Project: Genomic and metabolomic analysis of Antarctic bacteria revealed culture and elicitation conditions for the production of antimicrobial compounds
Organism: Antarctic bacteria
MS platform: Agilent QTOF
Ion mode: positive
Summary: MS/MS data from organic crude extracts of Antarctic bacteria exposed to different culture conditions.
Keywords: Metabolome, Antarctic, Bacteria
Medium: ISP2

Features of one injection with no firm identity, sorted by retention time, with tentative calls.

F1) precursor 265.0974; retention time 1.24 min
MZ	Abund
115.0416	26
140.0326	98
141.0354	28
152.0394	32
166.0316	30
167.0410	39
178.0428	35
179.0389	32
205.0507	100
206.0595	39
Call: Ion formula probably C16H13N2O2+. This scan alone may not settle the call. Some main peaks are unassigned, so the spectrum may be mixed.

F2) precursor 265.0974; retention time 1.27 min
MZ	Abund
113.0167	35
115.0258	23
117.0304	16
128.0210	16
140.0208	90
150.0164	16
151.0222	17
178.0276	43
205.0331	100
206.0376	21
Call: Ion formula probably C16H13N2O2+. This scan alone may not settle the call. Some main peaks are unassigned, so the spectrum may be mixed.

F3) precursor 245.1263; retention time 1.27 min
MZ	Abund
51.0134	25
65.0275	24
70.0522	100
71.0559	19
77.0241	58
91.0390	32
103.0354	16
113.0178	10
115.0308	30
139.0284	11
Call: Ion C14H17N2O2+, likely [M+H]+ of C14H16N2O2; structure open. This scan alone may not settle the call.
Possible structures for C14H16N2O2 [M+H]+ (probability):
- cyclo(L-Phe-D-Pro), O=C1NC(Cc2ccccc2)C(=O)N2CCCC12, p=20%
- other, p=80%

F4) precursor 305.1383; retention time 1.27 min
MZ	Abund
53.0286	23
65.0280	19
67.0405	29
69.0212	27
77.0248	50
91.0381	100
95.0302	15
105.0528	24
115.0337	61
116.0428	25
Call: Ion formula probably C17H21O5+. This scan alone may not settle the call. Some main peaks are unassigned, so the spectrum may be mixed.

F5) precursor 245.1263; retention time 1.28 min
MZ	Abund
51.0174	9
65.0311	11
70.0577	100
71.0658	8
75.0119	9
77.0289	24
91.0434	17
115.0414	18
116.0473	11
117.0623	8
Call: Ion formula probably C14H17N2O2+. This scan alone may not settle the call. Some main peaks are unassigned, so the spectrum may be mixed.

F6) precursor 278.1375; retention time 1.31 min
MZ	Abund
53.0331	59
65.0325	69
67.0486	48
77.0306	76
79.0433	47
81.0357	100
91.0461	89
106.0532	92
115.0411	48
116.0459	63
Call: Ion formula C15H20NO4+; adduct and structure open. This scan alone may not settle the call. Some main peaks are unassigned, so the spectrum may be mixed.

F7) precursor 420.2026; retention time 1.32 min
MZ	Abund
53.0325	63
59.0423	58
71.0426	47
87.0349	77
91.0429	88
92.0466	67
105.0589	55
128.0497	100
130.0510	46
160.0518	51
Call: Low-mass fragments fit 128.0497 C9H6N+.

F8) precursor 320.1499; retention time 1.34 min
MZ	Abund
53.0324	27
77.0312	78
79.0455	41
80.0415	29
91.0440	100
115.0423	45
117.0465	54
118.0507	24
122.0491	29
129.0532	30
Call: Ion formula probably C17H22NO5+. This scan alone may not settle the call. Some main peaks are unassigned, so the spectrum may be mixed.

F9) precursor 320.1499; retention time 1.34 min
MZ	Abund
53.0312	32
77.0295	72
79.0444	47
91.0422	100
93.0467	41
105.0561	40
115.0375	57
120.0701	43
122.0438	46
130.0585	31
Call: Ion formula probably C17H22NO5+. This scan alone may not settle the call. Some main peaks are unassigned, so the spectrum may be mixed.

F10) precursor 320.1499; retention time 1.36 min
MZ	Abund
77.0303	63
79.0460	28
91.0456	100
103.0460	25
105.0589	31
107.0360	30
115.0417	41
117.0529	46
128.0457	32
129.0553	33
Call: Ion formula C17H22NO5+; adduct and structure open. This scan alone may not settle the call. Some main peaks are unassigned, so the spectrum may be mixed.

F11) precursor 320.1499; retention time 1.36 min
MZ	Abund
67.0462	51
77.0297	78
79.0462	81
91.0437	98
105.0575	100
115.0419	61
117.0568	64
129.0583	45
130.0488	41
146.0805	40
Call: Ion formula probably C17H22NO5+. This scan alone may not settle the call.

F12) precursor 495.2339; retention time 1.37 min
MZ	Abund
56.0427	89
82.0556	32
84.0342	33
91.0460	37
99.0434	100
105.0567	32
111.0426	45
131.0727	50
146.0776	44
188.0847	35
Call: No confident match or formula.

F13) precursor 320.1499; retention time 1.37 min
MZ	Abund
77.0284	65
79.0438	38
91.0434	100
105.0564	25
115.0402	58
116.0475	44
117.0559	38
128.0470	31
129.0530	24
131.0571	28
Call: Ion formula C17H22NO5+; adduct and structure open. This scan alone may not settle the call. Some main peaks are unassigned, so the spectrum may be mixed.

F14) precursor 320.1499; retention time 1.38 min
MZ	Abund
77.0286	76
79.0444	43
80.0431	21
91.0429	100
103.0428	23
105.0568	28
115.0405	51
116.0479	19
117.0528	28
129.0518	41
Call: Ion formula probably C17H22NO5+. This scan alone may not settle the call.

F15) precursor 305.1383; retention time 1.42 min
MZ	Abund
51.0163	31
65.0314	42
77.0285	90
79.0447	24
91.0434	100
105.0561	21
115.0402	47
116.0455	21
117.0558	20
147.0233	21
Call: Ion formula C17H21O5+; adduct and structure open. This scan alone may not settle the call. Some main peaks are unassigned, so the spectrum may be mixed.

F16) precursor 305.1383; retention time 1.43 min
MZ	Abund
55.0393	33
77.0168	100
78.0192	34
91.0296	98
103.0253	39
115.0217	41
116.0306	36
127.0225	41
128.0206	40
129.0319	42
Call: Ion formula C17H21O5+; adduct and structure open. This scan alone may not settle the call. Some main peaks are unassigned, so the spectrum may be mixed.

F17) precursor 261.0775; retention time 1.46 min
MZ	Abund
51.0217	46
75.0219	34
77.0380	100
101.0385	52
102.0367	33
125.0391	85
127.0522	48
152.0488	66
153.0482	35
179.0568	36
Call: Low-mass fragments fit 101.0385 C8H5+.

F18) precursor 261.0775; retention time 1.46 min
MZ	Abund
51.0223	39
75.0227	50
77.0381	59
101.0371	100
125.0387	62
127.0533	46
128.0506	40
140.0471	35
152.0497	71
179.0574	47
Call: Unknown.

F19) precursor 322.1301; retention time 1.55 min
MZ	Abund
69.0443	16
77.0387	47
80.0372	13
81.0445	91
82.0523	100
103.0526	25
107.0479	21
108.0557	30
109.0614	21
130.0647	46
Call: Low-mass fragments fit 77.0387 C6H5+, 69.0443 C3H5N2+.

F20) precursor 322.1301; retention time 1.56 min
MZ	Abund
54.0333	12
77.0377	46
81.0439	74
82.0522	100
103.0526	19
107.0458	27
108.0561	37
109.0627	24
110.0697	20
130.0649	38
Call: Low-mass fragments fit 130.0649 C9H8N+, 54.0333 C3H4N+. Often a marker: 130.0649 (indole methylene); isomers are possible. Candidate ion formulas, none certain: C16H21ClN3O2+ (score 0.23, explains 93%).

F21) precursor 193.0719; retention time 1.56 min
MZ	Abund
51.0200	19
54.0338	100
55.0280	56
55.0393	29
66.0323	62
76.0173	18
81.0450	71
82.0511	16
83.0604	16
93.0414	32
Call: Low-mass fragments fit 83.0604 C4H7N2+, 81.0450 C4H5N2+, 55.0280 C2H3N2+, 54.0338 C3H4N+. Candidate ion formulas, none certain: C8H9N4O2+ (score 0.42, explains 67%). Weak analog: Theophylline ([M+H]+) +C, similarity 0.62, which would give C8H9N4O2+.

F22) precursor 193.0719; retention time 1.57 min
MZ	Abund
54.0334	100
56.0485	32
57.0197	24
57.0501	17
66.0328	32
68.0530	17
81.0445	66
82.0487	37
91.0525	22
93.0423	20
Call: Low-mass fragments fit 56.0485 C3H6N+, 54.0334 C3H4N+.

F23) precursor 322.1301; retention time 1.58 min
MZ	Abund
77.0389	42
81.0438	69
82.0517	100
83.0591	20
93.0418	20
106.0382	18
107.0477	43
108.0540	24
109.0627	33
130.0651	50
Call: Low-mass fragments fit 130.0651 C9H8N+, 77.0389 C6H5+. Often a marker: 130.0651 (indole methylene); isomers are possible.

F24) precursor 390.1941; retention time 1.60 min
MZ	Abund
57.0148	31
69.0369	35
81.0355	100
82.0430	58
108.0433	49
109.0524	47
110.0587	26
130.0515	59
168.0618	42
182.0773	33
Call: Ion formula C22H24N5O2+; adduct and structure open. This scan alone may not settle the call.
Peak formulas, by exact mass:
- m/z 110.0587 C6H8NO+
- m/z 108.0433 C6H6NO+

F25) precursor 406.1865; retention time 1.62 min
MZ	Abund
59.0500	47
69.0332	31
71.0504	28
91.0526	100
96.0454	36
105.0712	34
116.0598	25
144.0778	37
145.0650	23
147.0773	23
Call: Low-mass fragments fit 96.0454 C5H6NO+, 71.0504 C4H7O+, 59.0500 C3H7O+.

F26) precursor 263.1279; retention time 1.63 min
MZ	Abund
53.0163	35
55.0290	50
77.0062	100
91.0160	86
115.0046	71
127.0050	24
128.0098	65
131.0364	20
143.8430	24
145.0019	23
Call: Low-mass fragments fit 55.0290 C2H3N2+.

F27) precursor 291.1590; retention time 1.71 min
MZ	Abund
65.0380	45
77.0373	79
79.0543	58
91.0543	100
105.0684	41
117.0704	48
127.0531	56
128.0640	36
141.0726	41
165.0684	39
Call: Ion C17H23O4+, likely [M+H]+ of C17H22O4; structure open.
Peak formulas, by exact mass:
- m/z 127.0531 C10H7+ loss of C7H16O4
- m/z 117.0704 C9H9+ loss of C8H14O4
- m/z 105.0684 C8H9+ loss of C9H14O4
- m/z 91.0543 C7H7+
- m/z 79.0543 C6H7+
- m/z 77.0373 C6H5+
- m/z 65.0380 C5H5+

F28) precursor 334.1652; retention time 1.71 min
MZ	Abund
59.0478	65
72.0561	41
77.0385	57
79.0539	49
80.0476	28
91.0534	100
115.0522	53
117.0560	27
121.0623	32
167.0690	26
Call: Ion formula probably C18H24NO5+. This scan alone may not settle the call.
Possible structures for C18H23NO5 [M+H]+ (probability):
- Seneciphylline, C=C1CC(=CC)C(=O)OC2CCN3CC=C(COC(=O)C1(C)O)C23, p=18%
- O=C(O)CON=C1CC2C1CC(CCC(O)c1ccccc1)C2O, p=3%
- other, p=79%
Peak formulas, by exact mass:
- m/z 167.0690 C9H11O3+ loss of C9H13NO2
- m/z 115.0522 C9H7+
- m/z 91.0534 C7H7+
- m/z 80.0476 C5H6N+
- m/z 79.0539 C6H7+
- m/z 77.0385 C6H5+
- m/z 59.0478 C3H7O+

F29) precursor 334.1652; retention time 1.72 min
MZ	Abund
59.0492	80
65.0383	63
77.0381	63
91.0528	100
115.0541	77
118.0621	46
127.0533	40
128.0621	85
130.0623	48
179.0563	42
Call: Ion formula probably C18H24NO5+. This scan alone may not settle the call.
Peak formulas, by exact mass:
- m/z 127.0533 C10H7+
- m/z 115.0541 C9H7+
- m/z 91.0528 C7H7+
- m/z 77.0381 C6H5+
- m/z 65.0383 C5H5+
- m/z 59.0492 C3H7O+

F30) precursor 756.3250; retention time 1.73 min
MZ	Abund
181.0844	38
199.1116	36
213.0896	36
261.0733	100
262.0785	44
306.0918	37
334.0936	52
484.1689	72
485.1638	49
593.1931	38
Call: Not annotated.

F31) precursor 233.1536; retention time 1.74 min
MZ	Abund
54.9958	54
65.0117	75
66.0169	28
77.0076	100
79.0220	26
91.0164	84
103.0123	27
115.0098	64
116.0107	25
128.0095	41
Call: Ion formula C15H21O2+; adduct and structure open. This scan alone may not settle the call. Some main peaks are unassigned, so the spectrum may be mixed.

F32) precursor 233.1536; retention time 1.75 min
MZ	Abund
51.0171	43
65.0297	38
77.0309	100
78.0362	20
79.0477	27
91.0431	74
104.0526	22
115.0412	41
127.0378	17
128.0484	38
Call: Ion formula C15H21O2+; adduct and structure open. This scan alone may not settle the call. Some main peaks are unassigned, so the spectrum may be mixed.

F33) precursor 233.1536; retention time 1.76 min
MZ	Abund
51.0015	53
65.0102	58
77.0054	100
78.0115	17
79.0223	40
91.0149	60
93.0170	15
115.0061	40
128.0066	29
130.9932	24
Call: Ion formula C15H21O2+; adduct and structure open. This scan alone may not settle the call. Some main peaks are unassigned, so the spectrum may be mixed.

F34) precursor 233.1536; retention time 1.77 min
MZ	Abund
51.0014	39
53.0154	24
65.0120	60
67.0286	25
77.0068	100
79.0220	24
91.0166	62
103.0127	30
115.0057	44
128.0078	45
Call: Ion formula C15H21O2+; adduct and structure open. This scan alone may not settle the call. Some main peaks are unassigned, so the spectrum may be mixed.
